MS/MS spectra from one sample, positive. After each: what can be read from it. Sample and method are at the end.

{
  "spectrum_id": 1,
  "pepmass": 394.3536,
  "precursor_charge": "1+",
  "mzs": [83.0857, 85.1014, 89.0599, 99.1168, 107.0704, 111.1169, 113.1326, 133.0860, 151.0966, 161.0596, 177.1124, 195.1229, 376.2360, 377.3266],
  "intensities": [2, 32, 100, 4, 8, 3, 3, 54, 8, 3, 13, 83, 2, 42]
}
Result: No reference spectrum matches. No formula scored well. Mass differences fit NH3 to 377.3266. Low-mass fragments fit 151.0966 C6H15O4+, 133.0860 C6H13O3+, 107.0704 C4H11O3+, 89.0599 C4H9O2+, 85.1014 C6H13+. Commonly read as 133.0860 (polyethylene glycol unit), 89.0599 (polyethylene glycol unit), though other structures fit. RT = 656 s

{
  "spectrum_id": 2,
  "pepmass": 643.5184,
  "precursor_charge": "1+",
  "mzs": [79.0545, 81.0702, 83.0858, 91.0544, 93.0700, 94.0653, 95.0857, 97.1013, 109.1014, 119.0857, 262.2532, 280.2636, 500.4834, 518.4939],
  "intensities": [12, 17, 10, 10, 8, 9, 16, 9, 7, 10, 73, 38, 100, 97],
  "ann": ["C6H7+", "C6H9+", "C6H11+", "C7H7+", "C7H9+", "C6H8N+", "C7H11+", "C7H13+", "C8H13+", "C9H11+", "C18H32N+", "C18H34NO+", "C34H62NO+", "C34H64NO2+"]
}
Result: Likely formula C36H71N2O5P ([M+H]+, ion C36H72N2O5P+). (p = 0.71). RT = 595 s.
Structure candidates for C36H71N2O5P [M+H]+, most likely first: CCCCCCCCCC=CCCC=CC(O)C(COP(=O)(O)CCN)NC(=O)CCCCCCCCCCCCCCC: 0.46; not listed: 0.54

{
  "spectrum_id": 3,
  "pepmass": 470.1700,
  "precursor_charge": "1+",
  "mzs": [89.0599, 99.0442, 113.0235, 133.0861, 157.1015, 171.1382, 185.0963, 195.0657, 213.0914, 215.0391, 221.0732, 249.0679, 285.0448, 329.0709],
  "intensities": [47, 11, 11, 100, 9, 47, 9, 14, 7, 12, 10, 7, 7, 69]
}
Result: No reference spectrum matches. No formula scored well. Low-mass fragments fit 171.1382 C10H19O2+, 157.1015 C12H13+, 133.0861 C6H13O3+, 113.0235 C5H5O3+, 99.0442 C5H7O2+, 89.0599 C4H9O2+. Commonly read as 133.0861 (polyethylene glycol unit), 89.0599 (polyethylene glycol unit), though other structures fit. RT = 535 s

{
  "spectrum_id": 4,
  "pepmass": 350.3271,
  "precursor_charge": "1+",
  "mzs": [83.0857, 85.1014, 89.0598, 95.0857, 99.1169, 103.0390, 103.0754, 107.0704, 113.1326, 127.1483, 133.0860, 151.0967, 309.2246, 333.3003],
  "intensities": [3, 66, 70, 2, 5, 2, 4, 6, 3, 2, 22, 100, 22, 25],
  "ann": ["", "C6H13+", "", "", "C7H15+", "", "C5H11O2+", "C4H11O3+", "", "", "", "C6H15O4+", "", "C19H41O4+ loss of NH3"]
}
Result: [M+NH4]+ of C19H40O4; a weak lead is 2-[2-(2-tridecoxyethoxy)ethoxy]ethanol, CCCCCCCCCCCCCOCCOCCOCCO or something close to it. Class: Organooxygen compounds. (p = 0.56). RT = 651 s.
Structure candidates for C19H40O4 [M+NH4]+, most likely first: 2-[2-(2-tridecoxyethoxy)ethoxy]ethanol, CCCCCCCCCCCCCOCCOCCOCCO: 0.56; not listed: 0.44

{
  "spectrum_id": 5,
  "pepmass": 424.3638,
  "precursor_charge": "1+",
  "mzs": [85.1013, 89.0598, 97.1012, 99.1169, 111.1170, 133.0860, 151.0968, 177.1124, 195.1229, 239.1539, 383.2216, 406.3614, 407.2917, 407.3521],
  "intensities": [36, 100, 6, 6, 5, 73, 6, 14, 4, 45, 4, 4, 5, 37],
  "ann": ["C6H13+", "", "C7H13+", "C7H15+", "C8H15+", "", "C6H15O4+", "", "C8H19O5+", "", "", "", "", ""]
}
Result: [M+NH4]+ of C22H46O6; probably Laureth-5, CCCCCCCCCCCCOCCOCCOCCOCCOCCO or a near isomer. Class: Organooxygen compounds. (p = 0.78). RT = 638 s.
Structure candidates for C22H46O6 [M+NH4]+, most likely first: Laureth-5, CCCCCCCCCCCCOCCOCCOCCOCCOCCO: 0.78; not listed: 0.22

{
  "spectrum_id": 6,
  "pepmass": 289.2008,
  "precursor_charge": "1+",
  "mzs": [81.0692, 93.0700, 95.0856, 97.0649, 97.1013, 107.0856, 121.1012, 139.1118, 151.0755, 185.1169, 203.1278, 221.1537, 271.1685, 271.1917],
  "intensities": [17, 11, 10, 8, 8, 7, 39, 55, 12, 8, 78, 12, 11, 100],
  "ann": ["C6H9+", "C7H9+", "C7H11+", "C6H9O+", "C7H13+", "C8H11+", "C9H13+", "C9H15O+", "C9H11O2+", "C10H17O3+", "C10H19O4+ loss of C5H10O", "C14H21O2+ loss of CH8O3", "", ""]
}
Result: Likely formula C15H28O5 ([M+H]+, ion C15H29O5+). (p = 0.94). RT = 498 s.
Structure candidates for C15H28O5 [M+H]+, most likely first: neopentyl glycol sebacate, CC(C)(CO)COC(=O)CCCCCCCCC(=O)O: 0.50; 10-(5-hydroxypentoxy)-10-oxodecanoic acid, O=C(O)CCCCCCCCC(=O)OCCCCCO: 0.04; 10-(4-hydroxypentoxy)-10-oxodecanoic acid, CC(O)CCCOC(=O)CCCCCCCCC(=O)O: 0.04; not listed: 0.42

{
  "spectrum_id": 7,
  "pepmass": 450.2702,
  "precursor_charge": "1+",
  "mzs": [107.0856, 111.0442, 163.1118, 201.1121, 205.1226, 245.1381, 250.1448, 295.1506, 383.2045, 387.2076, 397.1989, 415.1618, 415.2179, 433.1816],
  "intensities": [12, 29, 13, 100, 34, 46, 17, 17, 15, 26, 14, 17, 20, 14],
  "ann": ["C8H11+", "C6H7O2+", "C11H15O+", "C10H17O4+", "C13H17O2+", "C12H21O5+", "", "", "", "", "", "", "", ""]
}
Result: Best ion formula, uncertain: C21H40NO9+. (p = 0.52). RT = 486 s

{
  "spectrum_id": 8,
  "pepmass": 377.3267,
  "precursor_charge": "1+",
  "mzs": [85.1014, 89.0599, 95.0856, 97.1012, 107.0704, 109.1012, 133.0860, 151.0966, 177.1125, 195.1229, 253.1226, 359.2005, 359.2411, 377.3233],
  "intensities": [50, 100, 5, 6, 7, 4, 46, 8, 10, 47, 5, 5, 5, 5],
  "ann": ["C6H13+", "", "C7H11+", "C7H13+", "C4H11O3+", "C8H13+", "", "C6H15O4+", "", "C8H19O5+", "", "", "", "C21H45O5+ precursor"]
}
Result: [M+H]+ of C21H44O5; a weak lead is 2-[2-[2-(2-tridecoxyethoxy)ethoxy]ethoxy]ethanol, CCCCCCCCCCCCCOCCOCCOCCOCCO or something close to it. Class: Organooxygen compounds. (p = 0.61). RT = 652 s.
Structure candidates for C21H44O5 [M+H]+, most likely first: 2-[2-[2-(2-tridecoxyethoxy)ethoxy]ethoxy]ethanol, CCCCCCCCCCCCCOCCOCCOCCOCCO: 0.61; not listed: 0.39

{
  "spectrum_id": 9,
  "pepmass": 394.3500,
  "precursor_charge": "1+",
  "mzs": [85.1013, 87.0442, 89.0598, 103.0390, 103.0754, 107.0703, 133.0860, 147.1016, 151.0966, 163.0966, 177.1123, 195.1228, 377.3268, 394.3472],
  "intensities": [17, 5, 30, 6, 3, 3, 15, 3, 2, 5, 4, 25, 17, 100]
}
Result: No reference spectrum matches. No formula scored well. Low-mass fragments fit 163.0966 C7H15O4+, 151.0966 C6H15O4+, 147.1016 C7H15O3+, 133.0860 C6H13O3+, 107.0703 C4H11O3+, 103.0754 C5H11O2+, 103.0390 C4H7O3+, 89.0598 C4H9O2+, 87.0442 C4H7O2+, 85.1013 C6H13+. Commonly read as 133.0860 (polyethylene glycol unit), 89.0598 (polyethylene glycol unit), though other structures fit. RT = 650 s

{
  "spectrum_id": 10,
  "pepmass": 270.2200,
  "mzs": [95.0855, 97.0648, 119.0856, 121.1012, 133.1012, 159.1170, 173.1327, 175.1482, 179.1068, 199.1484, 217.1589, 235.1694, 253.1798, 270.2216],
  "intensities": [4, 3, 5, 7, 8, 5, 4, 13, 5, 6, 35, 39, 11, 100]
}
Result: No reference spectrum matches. No formula scored well. Low-mass fragments fit 173.1327 C13H17+, 159.1170 C12H15+, 133.1012 C10H13+, 121.1012 C9H13+, 119.0856 C9H11+, 95.0855 C7H11+. RT = 521 s

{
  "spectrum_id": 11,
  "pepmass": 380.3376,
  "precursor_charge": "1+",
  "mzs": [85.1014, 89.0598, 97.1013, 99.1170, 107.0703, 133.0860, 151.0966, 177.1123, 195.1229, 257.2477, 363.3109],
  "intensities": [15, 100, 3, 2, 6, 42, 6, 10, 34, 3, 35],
  "ann": ["C6H13+", "", "", "", "C4H11O3+", "", "C6H15O4+", "", "C8H19O5+", "", "C20H43O5+ loss of NH3"]
}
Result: [M+NH4]+ of C20H42O5; probably 3,6,9,12-Tetraoxatetracosan-1-ol, CCCCCCCCCCCCOCCOCCOCCOCCO or a near isomer. Class: Organooxygen compounds. (p = 0.83). RT = 654 s.
Structure candidates for C20H42O5 [M+NH4]+, most likely first: 3,6,9,12-Tetraoxatetracosan-1-ol, CCCCCCCCCCCCOCCOCCOCCOCCO: 0.83; 2-[2-[2-[2-(3-methylundecoxy)ethoxy]ethoxy]ethoxy]ethanol, CCCCCCCCC(C)CCOCCOCCOCCOCCO: 0.06; not listed: 0.11

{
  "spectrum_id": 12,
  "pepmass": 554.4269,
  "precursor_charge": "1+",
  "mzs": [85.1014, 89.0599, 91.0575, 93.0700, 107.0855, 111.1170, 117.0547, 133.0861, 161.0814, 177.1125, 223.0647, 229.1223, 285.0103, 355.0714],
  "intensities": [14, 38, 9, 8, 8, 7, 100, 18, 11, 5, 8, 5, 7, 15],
  "ann": ["C6H13+", "C4H9O2+", "", "C7H9+", "C8H11+", "C8H15+", "C5H9O3+", "C6H13O3+", "C7H13O4+", "C8H17O4+", "", "C15H17O2+", "", ""]
}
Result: [M+NH4]+ of C28H56O9; a weak lead is CCCCCCCCCCCCCOCCOCCOCCOCCOCCOCCOCC(=O)OC or something close to it. Class: Carboxylic acids and derivatives. (p = 0.70). RT = 678 s.
Structure candidates for C28H56O9 [M+NH4]+, most likely first: CCCCCCCCCCCCCOCCOCCOCCOCCOCCOCCOCC(=O)OC: 0.70; not listed: 0.30

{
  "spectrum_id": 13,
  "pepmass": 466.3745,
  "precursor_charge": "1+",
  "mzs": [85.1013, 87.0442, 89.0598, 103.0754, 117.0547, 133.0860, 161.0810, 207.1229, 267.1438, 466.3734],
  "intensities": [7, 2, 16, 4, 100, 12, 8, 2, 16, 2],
  "ann": ["C6H13+", "", "", "", "C5H9O3+", "", "C7H13O4+", "", "C11H23O7+", "C24H52NO7+ precursor"]
}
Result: [M+NH4]+ of C24H48O7; a weak lead is CCCCCCCCCCCCCOCCOCCOCCOCCOCC(=O)OC or something close to it. Class: Carboxylic acids and derivatives. (p = 0.62). RT = 680 s.
Structure candidates for C24H48O7 [M+NH4]+, most likely first: CCCCCCCCCCCCCOCCOCCOCCOCCOCC(=O)OC: 0.62; not listed: 0.38

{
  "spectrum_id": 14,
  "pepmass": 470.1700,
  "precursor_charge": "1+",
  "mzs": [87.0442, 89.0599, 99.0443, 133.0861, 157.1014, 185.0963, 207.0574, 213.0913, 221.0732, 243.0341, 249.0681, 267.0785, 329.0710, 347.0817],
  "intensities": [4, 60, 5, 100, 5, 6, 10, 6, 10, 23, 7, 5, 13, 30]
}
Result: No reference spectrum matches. No formula scored well. Low-mass fragments fit 157.1014 C12H13+, 133.0861 C6H13O3+, 89.0599 C4H9O2+. Commonly read as 133.0861 (polyethylene glycol unit), 89.0599 (polyethylene glycol unit), though other structures fit. RT = 529 s

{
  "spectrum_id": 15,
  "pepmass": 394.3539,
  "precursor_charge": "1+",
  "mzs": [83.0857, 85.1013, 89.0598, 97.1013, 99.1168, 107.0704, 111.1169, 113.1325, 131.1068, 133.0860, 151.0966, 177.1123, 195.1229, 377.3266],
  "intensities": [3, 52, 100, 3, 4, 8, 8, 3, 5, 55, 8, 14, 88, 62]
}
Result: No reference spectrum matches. No formula scored well. Mass differences fit NH3 to 377.3266. Low-mass fragments fit 151.0966 C6H15O4+, 133.0860 C6H13O3+, 131.1068 C7H15O2+, 111.1169 C8H15+, 107.0704 C4H11O3+, 89.0598 C4H9O2+, 85.1013 C6H13+. Commonly read as 133.0860 (polyethylene glycol unit), 89.0598 (polyethylene glycol unit), though other structures fit. RT = 651 s

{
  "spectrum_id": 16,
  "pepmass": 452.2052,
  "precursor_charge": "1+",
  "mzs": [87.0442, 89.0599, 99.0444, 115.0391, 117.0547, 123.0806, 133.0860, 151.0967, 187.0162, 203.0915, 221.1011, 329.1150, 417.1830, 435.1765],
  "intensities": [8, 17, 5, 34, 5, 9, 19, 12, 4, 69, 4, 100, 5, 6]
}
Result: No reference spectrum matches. No formula scored well. Low-mass fragments fit 151.0967 C6H15O4+, 133.0860 C6H13O3+, 123.0806 C8H11O+, 115.0391 C5H7O3+, 89.0599 C4H9O2+, 87.0442 C4H7O2+. Commonly read as 133.0860 (polyethylene glycol unit), 89.0599 (polyethylene glycol unit), though other structures fit. RT = 490 s

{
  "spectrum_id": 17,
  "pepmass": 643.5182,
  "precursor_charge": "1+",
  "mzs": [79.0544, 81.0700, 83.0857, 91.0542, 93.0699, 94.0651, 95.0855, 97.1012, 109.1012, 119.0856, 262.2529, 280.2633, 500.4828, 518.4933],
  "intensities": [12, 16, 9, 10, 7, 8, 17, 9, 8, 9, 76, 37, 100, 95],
  "ann": ["C6H7+", "C6H9+", "C6H11+", "C7H7+", "C7H9+", "C6H8N+", "C7H11+", "C7H13+", "C8H13+", "C9H11+", "C18H32N+", "C18H34NO+", "C34H62NO+", "C34H64NO2+"]
}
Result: Likely formula C36H71N2O5P ([M+H]+, ion C36H72N2O5P+). (p = 0.71). RT = 636 s.
Structure candidates for C36H71N2O5P [M+H]+, most likely first: CCCCCCCCCC=CCCC=CC(O)C(COP(=O)(O)CCN)NC(=O)CCCCCCCCCCCCCCC: 0.46; not listed: 0.54

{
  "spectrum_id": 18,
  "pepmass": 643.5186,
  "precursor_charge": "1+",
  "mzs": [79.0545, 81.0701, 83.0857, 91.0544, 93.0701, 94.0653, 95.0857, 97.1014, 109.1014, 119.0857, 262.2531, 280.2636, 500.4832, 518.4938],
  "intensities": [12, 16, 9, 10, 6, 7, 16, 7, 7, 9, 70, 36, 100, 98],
  "ann": ["C6H7+", "C6H9+", "C6H11+", "C7H7+", "C7H9+", "C6H8N+", "C7H11+", "C7H13+", "C8H13+", "C9H11+", "C18H32N+", "C18H34NO+", "C34H62NO+", "C34H64NO2+"]
}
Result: Likely formula C36H71N2O5P ([M+H]+, ion C36H72N2O5P+). (p = 0.71). RT = 582 s.
Structure candidates for C36H71N2O5P [M+H]+, most likely first: CCCCCCCCCC=CCCC=CC(O)C(COP(=O)(O)CCN)NC(=O)CCCCCCCCCCCCCCC: 0.46; not listed: 0.54

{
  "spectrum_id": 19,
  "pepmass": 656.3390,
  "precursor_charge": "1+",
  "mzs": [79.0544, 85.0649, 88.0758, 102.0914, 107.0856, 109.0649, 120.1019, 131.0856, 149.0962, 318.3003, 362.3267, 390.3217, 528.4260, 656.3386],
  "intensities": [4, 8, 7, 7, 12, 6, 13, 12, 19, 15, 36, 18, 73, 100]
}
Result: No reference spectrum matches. No formula scored well. Low-mass fragments fit 149.0962 C10H13O+, 131.0856 C10H11+, 120.1019 C5H14NO2+, 109.0649 C7H9O+, 107.0856 C8H11+, 102.0914 C5H12NO+, 88.0758 C4H10NO+, 85.0649 C5H9O+, 79.0544 C6H7+. RT = 638 s

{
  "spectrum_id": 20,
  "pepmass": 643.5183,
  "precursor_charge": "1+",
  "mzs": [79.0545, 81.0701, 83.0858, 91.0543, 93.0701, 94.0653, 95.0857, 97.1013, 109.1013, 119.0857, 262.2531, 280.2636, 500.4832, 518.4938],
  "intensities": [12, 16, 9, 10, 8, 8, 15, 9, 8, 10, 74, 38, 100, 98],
  "ann": ["C6H7+", "C6H9+", "C6H11+", "C7H7+", "C7H9+", "C6H8N+", "C7H11+", "C7H13+", "C8H13+", "C9H11+", "C18H32N+", "C18H34NO+", "C34H62NO+", "C34H64NO2+"]
}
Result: Likely formula C36H71N2O5P ([M+H]+, ion C36H72N2O5P+). (p = 0.71). RT = 602 s.
Structure candidates for C36H71N2O5P [M+H]+, most likely first: CCCCCCCCCC=CCCC=CC(O)C(COP(=O)(O)CCN)NC(=O)CCCCCCCCCCCCCCC: 0.46; not listed: 0.54

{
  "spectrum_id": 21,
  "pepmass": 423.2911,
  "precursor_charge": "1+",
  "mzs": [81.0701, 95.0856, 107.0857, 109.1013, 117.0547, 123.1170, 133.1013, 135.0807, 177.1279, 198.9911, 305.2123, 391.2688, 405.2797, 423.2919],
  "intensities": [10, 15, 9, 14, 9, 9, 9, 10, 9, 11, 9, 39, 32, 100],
  "ann": ["C6H9+", "C7H11+", "C8H11+", "C8H13+", "C5H9O3+", "C9H15+", "C10H13+", "C9H11O+", "C12H17O+", "", "C19H29O3+", "", "C28H37O2+ loss of H2O", "C28H39O3+ precursor"]
}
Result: Best ion formula, uncertain: C28H39O3+. (p = 0.56). RT = 670 s

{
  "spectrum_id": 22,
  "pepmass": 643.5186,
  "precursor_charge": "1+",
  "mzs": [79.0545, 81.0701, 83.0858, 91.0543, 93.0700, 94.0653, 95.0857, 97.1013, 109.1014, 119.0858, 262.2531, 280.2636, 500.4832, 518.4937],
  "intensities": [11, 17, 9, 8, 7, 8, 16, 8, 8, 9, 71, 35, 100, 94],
  "ann": ["C6H7+", "C6H9+", "C6H11+", "C7H7+", "C7H9+", "C6H8N+", "C7H11+", "C7H13+", "C8H13+", "C9H11+", "C18H32N+", "C18H34NO+", "C34H62NO+", "C34H64NO2+"]
}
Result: Likely formula C36H71N2O5P ([M+H]+, ion C36H72N2O5P+). (p = 0.71). RT = 574 s.
Structure candidates for C36H71N2O5P [M+H]+, most likely first: CCCCCCCCCC=CCCC=CC(O)C(COP(=O)(O)CCN)NC(=O)CCCCCCCCCCCCCCC: 0.46; not listed: 0.54

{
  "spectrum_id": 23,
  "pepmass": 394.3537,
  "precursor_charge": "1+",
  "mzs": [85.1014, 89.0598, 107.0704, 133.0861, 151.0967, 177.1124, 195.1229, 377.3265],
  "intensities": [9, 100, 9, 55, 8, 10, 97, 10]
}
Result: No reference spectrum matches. No formula scored well. Mass differences fit NH3 to 377.3265. Low-mass fragments fit 151.0967 C6H15O4+, 133.0861 C6H13O3+, 107.0704 C4H11O3+, 89.0598 C4H9O2+, 85.1014 C6H13+. Commonly read as 133.0861 (polyethylene glycol unit), 89.0598 (polyethylene glycol unit), though other structures fit. RT = 663 s

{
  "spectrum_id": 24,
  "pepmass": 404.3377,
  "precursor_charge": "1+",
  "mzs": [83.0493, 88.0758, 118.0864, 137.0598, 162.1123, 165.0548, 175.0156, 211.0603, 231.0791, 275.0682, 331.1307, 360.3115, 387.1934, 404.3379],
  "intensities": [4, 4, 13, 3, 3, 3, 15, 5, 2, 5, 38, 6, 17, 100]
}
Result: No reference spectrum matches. No formula scored well. Low-mass fragments fit 162.1123 C7H16NO3+, 137.0598 C8H9O2+, 118.0864 C5H12NO2+, 88.0758 C4H10NO+, 83.0493 C5H7O+. RT = 573 s

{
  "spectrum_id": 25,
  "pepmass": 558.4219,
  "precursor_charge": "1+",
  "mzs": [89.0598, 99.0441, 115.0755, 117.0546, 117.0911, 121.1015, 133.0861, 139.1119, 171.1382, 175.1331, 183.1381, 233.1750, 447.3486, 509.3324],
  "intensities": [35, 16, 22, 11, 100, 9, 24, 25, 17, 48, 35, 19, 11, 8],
  "ann": ["C4H9O2+", "C5H7O2+", "C6H11O2+", "C5H9O3+", "C6H13O2+", "C9H13+", "C6H13O3+", "C9H15O+", "C10H19O2+", "C9H19O3+", "C11H19O2+", "C12H25O4+", "", ""]
}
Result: Likely formula C27H56O10 ([M+NH4]+, ion C27H60NO10+). Class: Organooxygen compounds. (p = 0.89). RT = 514 s

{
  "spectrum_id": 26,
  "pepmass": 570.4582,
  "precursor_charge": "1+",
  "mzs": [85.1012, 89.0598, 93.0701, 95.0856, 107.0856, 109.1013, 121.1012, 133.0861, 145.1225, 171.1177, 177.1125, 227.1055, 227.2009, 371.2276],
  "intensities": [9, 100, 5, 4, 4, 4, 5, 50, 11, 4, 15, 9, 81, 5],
  "ann": ["C6H13+", "C4H9O2+", "C7H9+", "C7H11+", "", "", "C9H13+", "C6H13O3+", "C8H17O2+", "", "C8H17O4+", "", "C14H27O2+", "C16H35O9+"]
}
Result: Likely formula C29H60O9 ([M+NH4]+, ion C29H64NO9+). Class: Organooxygen compounds. A better scan would help confirm this. (p = 0.92). RT = 666 s.
Structure candidates for C29H60O9 [M+NH4]+, most likely first: CCCCCCCCCCCCCOCCOCCOCCOCCOCCOCCOCCOCCO: 0.33; CC(C)CCCCCCCCCCOCCOCCOCCOCCOCCOCCOCCOCCO: 0.04; not listed: 0.63

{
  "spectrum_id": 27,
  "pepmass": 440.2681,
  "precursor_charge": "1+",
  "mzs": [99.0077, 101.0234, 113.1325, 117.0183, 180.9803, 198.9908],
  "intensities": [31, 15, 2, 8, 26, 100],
  "ann": ["C4H3O3+", "C4H5O3+", "", "C4H5O4+", "C4H5O6S+", "C4H7O7S+"]
}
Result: Tentatively Docusate, CCCCC(CC)COC(=O)CC(C(=O)OCC(CC)CCCC)S(=O)(=O)O (C20H38O7S, [M+NH4]+). Class: Fatty Acyls. (p = 0.65). RT = 681 s.
Structure candidates for C20H38O7S [M+NH4]+, most likely first: Docusate, CCCCC(CC)COC(=O)CC(C(=O)OCC(CC)CCCC)S(=O)(=O)O: 0.65; 1,4-di(octan-3-yloxy)-1,4-dioxobutane-2-sulfonic acid, CCCCCC(CC)OC(=O)CC(C(=O)OC(CC)CCCCC)S(=O)(=O)O: 0.04; 1,4-dioctoxy-1,4-dioxobutane-2-sulfonic acid, CCCCCCCCOC(=O)CC(C(=O)OCCCCCCCC)S(=O)(=O)O: 0.03; not listed: 0.28

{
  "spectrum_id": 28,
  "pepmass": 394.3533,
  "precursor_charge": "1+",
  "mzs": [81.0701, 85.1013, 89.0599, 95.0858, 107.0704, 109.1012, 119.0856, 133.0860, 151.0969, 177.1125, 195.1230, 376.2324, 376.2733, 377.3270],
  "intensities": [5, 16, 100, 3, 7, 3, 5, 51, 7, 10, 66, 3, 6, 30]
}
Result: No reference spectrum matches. No formula scored well. Mass differences fit NH3 to 377.3270. Low-mass fragments fit 151.0969 C6H15O4+, 133.0860 C6H13O3+, 107.0704 C4H11O3+, 89.0599 C4H9O2+, 85.1013 C6H13+. Commonly read as 133.0860 (polyethylene glycol unit), 89.0599 (polyethylene glycol unit), though other structures fit. RT = 669 s

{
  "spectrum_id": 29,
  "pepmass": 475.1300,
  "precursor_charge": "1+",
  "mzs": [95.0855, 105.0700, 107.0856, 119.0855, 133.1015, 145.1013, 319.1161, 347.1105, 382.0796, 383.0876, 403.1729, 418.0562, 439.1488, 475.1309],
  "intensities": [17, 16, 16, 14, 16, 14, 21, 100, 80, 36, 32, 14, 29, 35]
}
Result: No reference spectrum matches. No formula scored well. Low-mass fragments fit 145.1013 C11H13+, 133.1015 C10H13+, 119.0855 C9H11+, 107.0856 C8H11+, 105.0700 C8H9+, 95.0855 C7H11+. RT = 550 s

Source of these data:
Source given for the study: environmental samples
Acquired on: Q Exactive
Sample: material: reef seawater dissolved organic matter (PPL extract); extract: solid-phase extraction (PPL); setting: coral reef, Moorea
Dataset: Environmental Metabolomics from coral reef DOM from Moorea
